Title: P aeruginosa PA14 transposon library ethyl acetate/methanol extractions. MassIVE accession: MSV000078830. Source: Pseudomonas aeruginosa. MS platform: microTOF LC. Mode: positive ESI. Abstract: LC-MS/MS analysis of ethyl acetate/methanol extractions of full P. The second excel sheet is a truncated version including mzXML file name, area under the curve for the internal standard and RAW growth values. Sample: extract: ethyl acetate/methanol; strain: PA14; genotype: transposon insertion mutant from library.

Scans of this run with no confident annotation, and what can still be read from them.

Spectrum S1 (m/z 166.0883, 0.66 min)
{"peak_mz": [121.0838, 120.0811, 119.0729, 105.0442, 104.0569, 103.0540, 95.0508, 93.0687, 91.0547, 77.0383], "rel_int": [9, 60, 7, 14, 6, 100, 13, 12, 6, 11], "ion": ["", "C8H10N+", "", "", "", "C8H7+", "C6H7O+", "C7H9+", "C7H7+", "C6H5+"]}
Tentatively Phenylalanine, NC(Cc1ccccc1)C(=O)O (C9H11NO2, [M+H]+).
Chance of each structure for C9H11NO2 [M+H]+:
Phenylalanine, NC(Cc1ccccc1)C(=O)O (66%)
something else (34%)

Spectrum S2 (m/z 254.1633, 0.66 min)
{"peak_mz": [196.1169, 195.1120, 194.1276, 193.0900, 185.0881, 167.1197, 154.0692, 125.0692, 98.0575, 71.0724], "rel_int": [6, 100, 4, 4, 4, 27, 3, 4, 19, 3], "ion": ["", "C10H15N2O2+", "", "", "", "C9H15N2O+", "", "", "", ""]}
Likely formula C11H19N5O2 ([M+H]+, ion C11H20N5O2+). A better scan would help confirm this.
Chance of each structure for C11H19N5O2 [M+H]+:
Verpacamide A, NC(N)=NCCCC1NC(=O)C2CCCN2C1=O (34%)
something else (66%)

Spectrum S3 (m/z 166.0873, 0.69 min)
{"peak_mz": [121.0843, 120.0798, 105.0455, 104.0574, 103.0541, 96.0490, 95.0500, 92.0561, 91.0536, 77.0386], "rel_int": [9, 63, 11, 16, 100, 6, 13, 11, 17, 28], "ion": ["", "C8H10N+", "", "", "C8H7+", "", "C6H7O+", "", "C7H7+", "C6H5+"]}
Tentatively Phenylalanine, NC(Cc1ccccc1)C(=O)O (C9H11NO2, [M+H]+).
Chance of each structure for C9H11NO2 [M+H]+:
Phenylalanine, NC(Cc1ccccc1)C(=O)O (66%)
something else (34%)

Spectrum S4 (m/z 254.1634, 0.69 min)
{"peak_mz": [196.1153, 195.1121, 194.1309, 193.0968, 179.0762, 167.1186, 166.1404, 125.0723, 98.0583, 70.0632], "rel_int": [19, 100, 5, 7, 5, 39, 6, 5, 11, 4], "ion": ["", "C10H15N2O2+", "C10H16N3O+", "C10H13N2O2+", "", "C9H15N2O+", "", "C6H9N2O+", "", "C4H8N+"]}
Likely formula C11H19N5O2 ([M+H]+, ion C11H20N5O2+). A better scan would help confirm this.
Chance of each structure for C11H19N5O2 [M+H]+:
Verpacamide A, NC(N)=NCCCC1NC(=O)C2CCCN2C1=O (39%)
something else (61%)

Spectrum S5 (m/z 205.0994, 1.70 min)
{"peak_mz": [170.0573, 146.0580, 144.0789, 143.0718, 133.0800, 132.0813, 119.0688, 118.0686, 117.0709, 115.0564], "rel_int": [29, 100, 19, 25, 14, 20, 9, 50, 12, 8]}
Tentatively Tryptophan, NC(Cc1c[nH]c2ccccc12)C(=O)O (C11H12N2O2, [M+H]+). Much of the strong signal is not assigned to this ion.

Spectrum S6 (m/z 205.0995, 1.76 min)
{"peak_mz": [170.0600, 159.0937, 147.0635, 146.0586, 144.0795, 143.0719, 142.0658, 132.0845, 118.0669, 91.0498], "rel_int": [18, 16, 21, 100, 27, 37, 25, 18, 36, 19], "ion": ["C11H8NO+", "", "", "C9H8NO+", "C10H10N+", "", "C10H8N+", "", "C8H8N+ (*c1c[nH]c2ccccc12)", "C2H7N2O2+"]}
Likely Tryptophan, NC(Cc1c[nH]c2ccccc12)C(=O)O (C11H12N2O2, [M+H]+).
Chance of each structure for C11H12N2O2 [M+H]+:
Tryptophan, NC(Cc1c[nH]c2ccccc12)C(=O)O (71%)
something else (29%)

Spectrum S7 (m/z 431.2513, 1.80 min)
{"peak_mz": [318.1664, 217.1179, 215.1339, 189.0718, 188.0701, 187.1399, 146.0585, 142.1205, 86.0954, 70.0647], "rel_int": [11, 100, 11, 11, 42, 14, 11, 14, 28, 27], "ion": ["", "C9H17N2O4+", "", "", "C11H10NO2+", "", "", "", "C5H12N+", "C4H8N+"]}
Likely formula C19H34N4O7 ([M+H]+, ion C19H35N4O7+). Class: Polypeptides. A better scan would help confirm this.

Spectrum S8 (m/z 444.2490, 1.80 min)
{"peak_mz": [244.1266, 230.1156, 216.1360, 215.1372, 213.0915, 212.0933, 202.1183, 185.0954, 184.1063, 140.0674], "rel_int": [29, 35, 11, 100, 11, 22, 21, 24, 27, 34], "ion": ["", "", "", "", "C14H13O2+", "", "C8H16N3O3+", "C13H13O+", "C8H14N3O2+", ""]}
Likely formula C19H33N5O7 ([M+H]+, ion C19H34N5O7+). A better scan would help confirm this.

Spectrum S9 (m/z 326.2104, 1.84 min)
{"peak_mz": [254.0158, 251.0278, 214.1377, 213.1240, 180.0748, 146.0197, 130.0532, 116.0729, 100.0179, 70.0651], "rel_int": [7, 7, 7, 100, 8, 14, 7, 15, 7, 27], "ion": ["", "", "", "C10H17N2O3+", "C8H10N3O2+", "C3H4N3O4+", "", "", "", "C4H8N+"]}
Tentative composition C16H28N3O4+.
Chance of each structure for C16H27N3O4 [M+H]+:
Ile-Pro-Pro, CCC(C)C(N)C(=O)N1CCCC1C(=O)N1CCCC1C(=O)O (39%)
Leu-Pro-Pro, CC(C)CC(N)C(=O)N1CCCC1C(=O)N1CCCC1C(=O)O (11%)
something else (50%)

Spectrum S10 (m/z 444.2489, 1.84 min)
{"peak_mz": [244.1260, 230.1131, 215.1377, 213.0862, 212.1032, 202.1202, 185.0933, 184.1084, 140.0689, 70.0665], "rel_int": [32, 94, 100, 28, 20, 24, 27, 29, 24, 38], "ion": ["C5H18N5O6+", "C9H16N3O4+", "C10H19N2O3+", "C9H13N2O4+", "C9H14N3O3+", "", "C8H13N2O3+", "C8H14N3O2+", "", "C4H8N+"]}
Likely formula C19H33N5O7 ([M+H]+, ion C19H34N5O7+).
Chance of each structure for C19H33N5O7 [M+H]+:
CC(C)C(NC(=O)C1CCCN1C(=O)C(NC(=O)C(N)CCC(N)=O)C(C)O)C(=O)O (in silico) (14%)
CC(C)C(NC(=O)C1CCCN1C(=O)C(CCC(N)=O)NC(=O)C(N)C(C)O)C(=O)O (in silico) (3%)
something else (83%)

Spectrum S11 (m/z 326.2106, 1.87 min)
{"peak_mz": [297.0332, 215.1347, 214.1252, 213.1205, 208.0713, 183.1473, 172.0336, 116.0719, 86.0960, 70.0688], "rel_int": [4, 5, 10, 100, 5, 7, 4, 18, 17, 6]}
Ion formula C16H28N3O4+; adduct and structure open. A better scan would help confirm this. Much of the strong signal is not assigned to this ion.

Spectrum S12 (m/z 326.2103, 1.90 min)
{"peak_mz": [214.1136, 213.1226, 211.1399, 195.1138, 190.0332, 183.1465, 116.0709, 110.0685, 98.0579, 70.0660], "rel_int": [9, 100, 5, 5, 5, 7, 13, 9, 5, 21], "ion": ["", "C10H17N2O3+", "", "C10H15N2O2+", "", "", "C5H10NO2+", "", "", "C4H8N+"]}
[M+H]+ of C16H27N3O4; a weak lead is Ile-Pro-Pro, CCC(C)C(N)C(=O)N1CCCC1C(=O)N1CCCC1C(=O)O or something close to it.
Chance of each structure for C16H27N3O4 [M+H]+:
Ile-Pro-Pro, CCC(C)C(N)C(=O)N1CCCC1C(=O)N1CCCC1C(=O)O (34%)
Leu-Pro-Pro, CC(C)CC(N)C(=O)N1CCCC1C(=O)N1CCCC1C(=O)O (30%)
something else (36%)

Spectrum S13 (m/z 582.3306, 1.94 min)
{"peak_mz": [582.3245, 483.2425, 465.2450, 351.1643, 240.1292, 215.1385, 212.1003, 180.0698, 129.0983, 84.0797], "rel_int": [53, 12, 17, 14, 40, 100, 13, 11, 67, 17], "ion": ["precursor", "C22H35N4O8+", "", "", "C6H18N5O5+", "C10H19N2O3+", "", "", "", "C5H10N+"]}
Likely formula C26H43N7O8 ([M+H]+, ion C26H44N7O8+). A better scan would help confirm this.

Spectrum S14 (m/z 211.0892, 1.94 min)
{"peak_mz": [211.0855, 198.0758, 197.0693, 196.0632, 184.0963, 183.0916, 182.0821, 179.0614, 169.0704, 168.0671], "rel_int": [100, 3, 31, 39, 7, 56, 9, 8, 10, 96], "ion": ["precursor", "", "C12H9N2O+", "", "", "C12H11N2+", "", "C12H7N2+", "", ""]}
Likely Pyocyanin, C[n+]1c2ccccc2nc2c([O-])cccc21 (C13H10N2O, [M+H]+).
Chance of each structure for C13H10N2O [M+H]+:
Pyocyanin, C[n+]1c2ccccc2nc2c([O-])cccc21 (89%)
something else (11%)

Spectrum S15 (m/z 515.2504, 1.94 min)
{"peak_mz": [303.1353, 302.1328, 276.1581, 244.1280, 230.1141, 205.0847, 187.0703, 186.1252, 155.0833, 124.0762], "rel_int": [17, 100, 14, 35, 12, 14, 16, 48, 33, 11], "ion": ["", "", "", "", "C9H16N3O4+", "", "C7H11N2O4+", "", "C7H11N2O2+", "C7H10NO+"]}
Likely formula C21H34N6O9 ([M+H]+, ion C21H35N6O9+). Class: Carboxylic acids and derivatives. A better scan would help confirm this.
Chance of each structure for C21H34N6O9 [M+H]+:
CC(C)C(NC(=O)C(N)CC(N)=O)C(=O)N1CCCC1C(=O)NCC(=O)NC(CCC(=O)O)C(=O)O (in silico) (19%)
something else (81%)

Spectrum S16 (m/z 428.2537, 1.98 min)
{"peak_mz": [314.1691, 245.1375, 244.1311, 227.0999, 217.1165, 157.1320, 147.0754, 131.0513, 130.0499, 86.0969], "rel_int": [12, 10, 100, 19, 5, 5, 33, 6, 8, 7], "ion": ["C14H24N3O5+", "C12H21O5+", "C10H18N3O4+", "", "", "", "C5H11N2O3+", "", "C5H8NO3+", "C5H12N+"]}
Likely formula C19H33N5O6 ([M+H]+, ion C19H34N5O6+). A better scan would help confirm this.
Chance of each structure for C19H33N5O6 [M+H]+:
CCC(C)C(NC(=O)C(C)N)C(=O)N1CCCC1C(=O)NC(CCC(N)=O)C(=O)O (in silico) (11%)
CC(C)CC(NC(=O)C(C)N)C(=O)N1CCCC1C(=O)NC(CCC(N)=O)C(=O)O (in silico) (7%)
something else (82%)

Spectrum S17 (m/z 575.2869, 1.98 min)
{"peak_mz": [429.2166, 428.2152, 331.1629, 245.1276, 226.1179, 218.1354, 217.1286, 198.1216, 195.1182, 120.0798], "rel_int": [23, 100, 48, 59, 23, 40, 46, 21, 24, 22], "ion": ["", "", "", "C14H17N2O2+", "C10H16N3O3+", "", "C8H17N4O3+", "", "", "C8H10N+"]}
[M+H]+ of C27H38N6O8; a weak lead is NC(=O)CCC(NC(=O)C1CCCN1C(=O)C1CCCN1C(=O)C(N)Cc1ccccc1)C(=O)NC(CO)C(=O)O or something close to it. Class: Polypeptides. A better scan would help confirm this.
Chance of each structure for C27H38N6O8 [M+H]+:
NC(=O)CCC(NC(=O)C1CCCN1C(=O)C1CCCN1C(=O)C(N)Cc1ccccc1)C(=O)NC(CO)C(=O)O (70%)
something else (30%)

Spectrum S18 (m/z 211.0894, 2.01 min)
{"peak_mz": [198.0724, 197.0703, 196.0623, 184.0907, 183.0913, 181.0685, 179.0570, 169.0698, 168.0681, 142.0499], "rel_int": [7, 57, 49, 11, 49, 5, 12, 19, 100, 5], "ion": ["", "C12H9N2O+", "", "", "C12H11N2+", "", "", "", "", ""]}
Likely Pyocyanin, C[n+]1c2ccccc2nc2c([O-])cccc21 (C13H10N2O, [M+H]+). Class: Diazanaphthalenes.
Chance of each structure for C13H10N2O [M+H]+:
Pyocyanin, C[n+]1c2ccccc2nc2c([O-])cccc21 (88%)
something else (12%)

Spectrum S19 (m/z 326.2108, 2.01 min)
{"peak_mz": [215.1399, 214.1218, 213.1237, 211.1385, 190.0347, 183.1536, 147.1080, 116.0719, 110.0754, 86.0954], "rel_int": [6, 11, 100, 6, 11, 6, 5, 17, 6, 6], "ion": ["C10H19N2O3+", "C14H16NO+", "C10H17N2O3+", "", "", "", "", "C5H10NO2+", "", "C5H12N+"]}
Likely formula C16H27N3O4 ([M+H]+, ion C16H28N3O4+). A better scan would help confirm this.
Chance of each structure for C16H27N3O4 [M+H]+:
Ile-Pro-Pro, CCC(C)C(N)C(=O)N1CCCC1C(=O)N1CCCC1C(=O)O (23%)
Leu-Pro-Pro, CC(C)CC(N)C(=O)N1CCCC1C(=O)N1CCCC1C(=O)O (22%)
something else (55%)

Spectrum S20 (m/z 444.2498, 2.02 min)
{"peak_mz": [245.1371, 244.1272, 231.1002, 230.1109, 227.0955, 213.0943, 201.1224, 173.1290, 147.0767, 130.0511], "rel_int": [24, 100, 31, 15, 11, 8, 9, 12, 44, 13], "ion": ["C12H21O5+", "", "", "", "", "", "C9H17N2O3+", "C8H17N2O2+", "C5H11N2O3+", "C5H8NO3+"]}
Likely formula C19H33N5O7 ([M+H]+, ion C19H34N5O7+). A better scan would help confirm this.
Chance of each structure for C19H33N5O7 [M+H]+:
CC(C)C(NC(=O)C(N)C(C)O)C(=O)N1CCCC1C(=O)NC(CCC(N)=O)C(=O)O (in silico) (6%)
CCC(C)C(NC(=O)C(N)CO)C(=O)N1CCCC1C(=O)NC(CCC(N)=O)C(=O)O (in silico) (4%)
something else (90%)

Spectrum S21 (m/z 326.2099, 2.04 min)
{"peak_mz": [214.1270, 213.1220, 206.0359, 190.0283, 185.1649, 183.1444, 172.0412, 116.0642, 98.0555, 86.0961], "rel_int": [8, 100, 6, 10, 14, 20, 10, 12, 8, 22], "ion": ["", "C10H17N2O3+", "", "", "C10H21N2O+", "", "C10H6NO2+", "", "", "C5H12N+"]}
Tentative composition C16H28N3O4+.
Chance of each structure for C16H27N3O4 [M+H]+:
Ile-Pro-Pro, CCC(C)C(N)C(=O)N1CCCC1C(=O)N1CCCC1C(=O)O (39%)
Leu-Pro-Pro, CC(C)CC(N)C(=O)N1CCCC1C(=O)N1CCCC1C(=O)O (11%)
something else (50%)

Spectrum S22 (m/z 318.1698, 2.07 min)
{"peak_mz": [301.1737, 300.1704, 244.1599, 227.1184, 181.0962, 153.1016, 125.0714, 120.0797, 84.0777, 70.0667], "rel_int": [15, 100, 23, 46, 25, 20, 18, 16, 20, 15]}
Tentative composition C18H24NO4+. A better scan would help confirm this. Much of the strong signal is not assigned to this ion.

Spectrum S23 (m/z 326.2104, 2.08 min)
{"peak_mz": [229.1524, 214.1285, 213.1243, 211.1453, 190.0325, 185.1662, 183.1490, 116.0732, 86.0939, 70.0661], "rel_int": [9, 9, 100, 5, 6, 5, 12, 8, 10, 15], "ion": ["C11H21N2O3+", "", "C10H17N2O3+", "C11H19N2O2+", "", "C10H21N2O+", "C10H19N2O+", "", "", "C4H8N+"]}
Tentative composition C16H28N3O4+. A better scan would help confirm this.
Chance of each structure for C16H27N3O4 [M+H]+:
Ile-Pro-Pro, CCC(C)C(N)C(=O)N1CCCC1C(=O)N1CCCC1C(=O)O (22%)
Leu-Pro-Pro, CC(C)CC(N)C(=O)N1CCCC1C(=O)N1CCCC1C(=O)O (21%)
something else (57%)

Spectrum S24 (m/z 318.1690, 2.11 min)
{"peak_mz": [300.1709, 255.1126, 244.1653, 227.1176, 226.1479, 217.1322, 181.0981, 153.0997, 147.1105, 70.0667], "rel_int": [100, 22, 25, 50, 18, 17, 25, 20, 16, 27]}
Tentative composition C18H24NO4+. A better scan would help confirm this. Much of the strong signal is not assigned to this ion.

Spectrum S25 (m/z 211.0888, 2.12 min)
{"peak_mz": [211.0859, 197.0695, 196.0626, 184.0954, 183.0901, 182.0835, 180.0584, 179.0600, 169.0734, 168.0678], "rel_int": [83, 100, 45, 7, 39, 5, 6, 15, 17, 86], "ion": ["precursor", "C12H9N2O+", "", "", "C12H11N2+", "", "", "C12H7N2+", "", ""]}
Likely Pyocyanin, C[n+]1c2ccccc2nc2c([O-])cccc21 (C13H10N2O, [M+H]+).
Chance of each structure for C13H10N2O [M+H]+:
Pyocyanin, C[n+]1c2ccccc2nc2c([O-])cccc21 (87%)
something else (13%)

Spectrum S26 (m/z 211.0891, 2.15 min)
{"peak_mz": [211.0855, 198.0736, 197.0702, 196.0638, 184.0948, 183.0891, 182.0801, 179.0611, 169.0711, 168.0674], "rel_int": [76, 9, 100, 36, 5, 69, 5, 27, 16, 79], "ion": ["precursor", "", "C12H9N2O+", "", "", "", "", "C12H7N2+", "", ""]}
Tentatively Pyocyanin, C[n+]1c2ccccc2nc2c([O-])cccc21 (C13H10N2O, [M+H]+). Class: Diazanaphthalenes.
Chance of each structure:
Pyocyanin, C[n+]1c2ccccc2nc2c([O-])cccc21 as [M+H]+ (52%)
C[n+]1c2ccccc2nc2cc(O)ccc21 as [M]+ (5%)
something else (43%)

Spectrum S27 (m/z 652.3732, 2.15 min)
{"peak_mz": [634.3578, 340.2020, 339.2021, 322.1775, 321.1949, 315.1733, 314.1704, 276.1692, 217.1172, 208.1071], "rel_int": [13, 7, 16, 14, 10, 16, 100, 10, 34, 16], "ion": ["C30H48N7O8+", "", "", "", "", "", "", "", "", "C10H14N3O2+"]}
Likely formula C30H49N7O9 ([M+H]+, ion C30H50N7O9+).
Chance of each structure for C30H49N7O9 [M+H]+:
CC(C)CC(NC(=O)C1CCCN1C(=O)C(N)CCC(N)=O)C(=O)N1CCCC1C(=O)N1CCCC1C(=O)NC(C(=O)O)C(C)O (in silico) (13%)
something else (87%)

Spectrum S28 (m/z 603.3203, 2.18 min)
{"peak_mz": [603.3126, 407.1898, 245.1294, 244.1291, 233.1268, 227.1025, 197.1273, 169.1338, 147.0755, 136.0753], "rel_int": [5, 10, 7, 100, 5, 6, 11, 10, 15, 5], "ion": ["precursor", "", "", "C10H18N3O4+", "", "", "C10H17N2O2+", "C9H17N2O+", "C5H11N2O3+", "C8H10NO+"]}
Likely CC(C)C(N)C(=O)N1CCCC1C(=O)NC(Cc1ccc(O)cc1)C(=O)N1CCCC1C(=O)NC(CCC(N)=O)C(=O)O or a close isomer (C29H42N6O8, [M+H]+). Class: Polypeptides.
Chance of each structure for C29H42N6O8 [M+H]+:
CC(C)C(N)C(=O)N1CCCC1C(=O)NC(Cc1ccc(O)cc1)C(=O)N1CCCC1C(=O)NC(CCC(N)=O)C(=O)O (78%)
something else (22%)

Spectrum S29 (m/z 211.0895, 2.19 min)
{"peak_mz": [198.0686, 197.0703, 196.0615, 184.0936, 183.0906, 182.0832, 181.0771, 179.0587, 169.0713, 168.0660], "rel_int": [6, 100, 32, 5, 21, 4, 5, 29, 12, 50], "ion": ["", "C12H9N2O+", "", "", "C12H11N2+", "", "C12H9N2+", "C12H7N2+", "", ""]}
Tentatively Pyocyanin, C[n+]1c2ccccc2nc2c([O-])cccc21 (C13H10N2O, [M+H]+). Class: Diazanaphthalenes.
Chance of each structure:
Pyocyanin, C[n+]1c2ccccc2nc2c([O-])cccc21 as [M+H]+ (52%)
C[n+]1c2ccccc2nc2cc(O)ccc21 as [M]+ (5%)
something else (43%)

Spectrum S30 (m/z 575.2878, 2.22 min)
{"peak_mz": [429.2172, 428.2117, 331.1596, 313.1550, 245.1265, 229.1479, 226.1165, 217.1297, 120.0793, 110.0687], "rel_int": [17, 100, 74, 15, 45, 14, 38, 42, 15, 18], "ion": ["", "", "", "", "", "", "", "C8H17N4O3+", "C8H10N+", ""]}
[M+H]+ of C27H38N6O8; a weak lead is NC(=O)CCC(NC(=O)C1CCCN1C(=O)C1CCCN1C(=O)C(N)Cc1ccccc1)C(=O)NC(CO)C(=O)O or something close to it. A better scan would help confirm this.
Chance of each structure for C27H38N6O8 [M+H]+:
NC(=O)CCC(NC(=O)C1CCCN1C(=O)C1CCCN1C(=O)C(N)Cc1ccccc1)C(=O)NC(CO)C(=O)O (68%)
something else (32%)
